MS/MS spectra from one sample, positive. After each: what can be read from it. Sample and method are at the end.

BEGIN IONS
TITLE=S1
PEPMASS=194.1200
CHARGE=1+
95.0489 2 C6H7O+ loss of C5H9NO
107.0494 3 C7H7O+ loss of C4H9NO
110.0601 7 C6H8NO+ loss of C5H8O
123.0437 2 C7H7O2+ loss of C4H9N
135.0441 52 C8H7O2+ loss of C3H9N
138.0546 2 C7H8NO2+ loss of C4H8
166.0500 29
170.9731 3
194.1170 100 precursor
END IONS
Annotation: Ion C11H16NO2+, likely [M+H]+ of C11H15NO2; structure open. Eluted at 37 s.
Chance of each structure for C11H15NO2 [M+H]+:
1,3-Benzodioxolylbutanamine, CCC(N)Cc1ccc2c(c1)OCO2, p=4%
CNC(C)Cc1cccc(C(=O)O)c1 (in silico), p=3%
2-phenyl-2-(propan-2-ylamino)acetic acid, CC(C)NC(C(=O)O)c1ccccc1, p=3%
something else, p=90%

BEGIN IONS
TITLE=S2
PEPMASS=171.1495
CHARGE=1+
83.0857 11 C6H11+ loss of C3H8N2O
88.9528 8
89.0711 76 C3H9N2O+ loss of C6H10
100.1120 11 C6H14N+ loss of C3H5NO
125.0236 16
139.0026 4
143.0338 3
153.0182 14
171.1494 100 precursor
END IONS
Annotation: Ion C9H19N2O+, likely [M+H]+ of C9H18N2O; structure open. This scan alone may not settle the call. Eluted at 67 s.

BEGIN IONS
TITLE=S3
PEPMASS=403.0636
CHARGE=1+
85.0286 30 C4H5O2+
86.0964 6
97.0287 6 C5H5O2+
109.0286 5 C6H5O2+
127.0391 5 C6H7O3+
137.0472 5
145.0283 14 C9H5O2+
177.0545 20 C10H9O3+
180.0525 19
195.0767 23
199.0367 6 C10H8NaO3+
209.0058 6 C7H6NaO6+
223.0723 6 C13H12NaO2+
224.0556 100
227.0165 83 C7H8NaO7+
309.8368 4
403.0582 4
END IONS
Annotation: Ion C17H16NaO10+, likely [M+Na]+ of C17H16O10; structure open. This scan alone may not settle the call. Eluted at 110 s.

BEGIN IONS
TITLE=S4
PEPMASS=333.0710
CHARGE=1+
168.0654 24
241.0604 18 C13H9N2O3+ loss of C2H4O4
243.0769 6 C13H11N2O3+ loss of C2H2O4
256.0511 23
256.0806 27
257.0561 26 C13H9N2O4+ loss of C2H4O3
269.0555 17 C14H9N2O4+ loss of CH2O2 + H2O
270.0276 6
271.0377 6
271.0710 27 C14H11N2O4+ loss of CH2O3
285.0500 39 C14H9N2O5+ loss of CH4O2
287.0652 20 C14H11N2O5+ loss of CH2O2
303.0606 4 C14H11N2O6+ loss of CH2O
315.0604 100 C15H11N2O6+ loss of H2O
333.0730 41 precursor
END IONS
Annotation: Ion C15H13N2O7+, likely [M+H]+ of C15H12N2O7; structure open. Eluted at 125 s.

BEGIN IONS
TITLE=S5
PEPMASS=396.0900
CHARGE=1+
87.8622 5
88.8800 5
100.1104 5
145.0282 24 C9H5O2+
177.0549 100 C10H9O3+
185.0422 60 C6H10NaO5+
203.0505 6
231.0478 25 C7H12NaO7+
240.1687 6
246.3125 5
272.8934 6
306.7682 5
333.9367 6
396.0876 9 precursor
END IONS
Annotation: [M+Na]+ of C15H19NO10; probably DIMBOA + O-Hex, COc1ccc2c(c1)OC(OC1OC(CO)C(O)C(O)C1O)C(=O)N2O or a near isomer. This scan alone may not settle the call. Eluted at 141 s.
Chance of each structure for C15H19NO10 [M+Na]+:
DIMBOA + O-Hex, COc1ccc2c(c1)OC(OC1OC(CO)C(O)C(O)C1O)C(=O)N2O, p=77%
something else, p=23%

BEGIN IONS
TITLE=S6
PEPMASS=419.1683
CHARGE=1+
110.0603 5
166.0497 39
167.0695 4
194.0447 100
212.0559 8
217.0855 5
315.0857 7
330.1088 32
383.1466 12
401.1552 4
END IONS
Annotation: Best ion formula, uncertain: C22H27O8+. The call may need more than this one scan. Some main peaks are unassigned, so the spectrum may be mixed. Eluted at 146 s.

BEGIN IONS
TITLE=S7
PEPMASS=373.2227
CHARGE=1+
83.0496 4 C5H7O+
95.0856 21 C7H11+
107.0854 7 C8H11+
109.1013 75 C8H13+
119.0857 30 C9H11+
121.1012 15 C9H13+
123.0806 7 C8H11O+
123.1170 6 C9H15+
133.1012 19 C10H13+
135.1167 100 C10H15+
149.1326 6 C11H17+
151.1480 15 C11H19+
172.8243 5
175.1484 59 C13H19+
193.1589 64 C13H21O+
211.1693 84 C13H23O2+
END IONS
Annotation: Ion C19H33O7+, likely [M+H]+ of C19H32O7; structure open. Likely class: Fatty Acyls. Eluted at 163 s.
Chance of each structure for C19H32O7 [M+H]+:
CC1=CC(=O)CC(C)(C)C1CCC(C)OC1OC(CO)C(O)C(O)C1O, p=12%
something else, p=88%

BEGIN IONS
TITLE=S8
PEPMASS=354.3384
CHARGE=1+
81.0702 53 C6H9+
83.0858 82 C6H11+
95.0856 82 C7H11+
97.1017 65 C7H13+
101.9543 45
103.0753 51 C5H11O2+
150.0918 100
190.9000 42
200.0615 48
206.9079 44
END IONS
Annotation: Best ion formula, uncertain: C22H44NO2+. Eluted at 344 s.

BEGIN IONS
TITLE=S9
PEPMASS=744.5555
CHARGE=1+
86.0965 13 C5H12N+
89.0597 16
184.0736 100 C5H15NO4P+
END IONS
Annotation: Best ion formula, uncertain: C41H79NO8P+. Likely class: Glycerophospholipids. Eluted at 345 s.

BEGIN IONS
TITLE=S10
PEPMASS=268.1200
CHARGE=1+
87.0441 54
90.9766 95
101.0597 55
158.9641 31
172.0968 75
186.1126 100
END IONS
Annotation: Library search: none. No confident formula. By mass alone: 101.0597 C5H9O2+, 87.0441 C4H7O2+. Eluted at 458 s.

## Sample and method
Organism: Zea mays
Instrument: Q-Exactive
Preparation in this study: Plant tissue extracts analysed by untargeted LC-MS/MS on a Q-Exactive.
Sample metadata: treatment: uninoculated control; time: time point T3; material: root
Data set: Corn Time Laps II
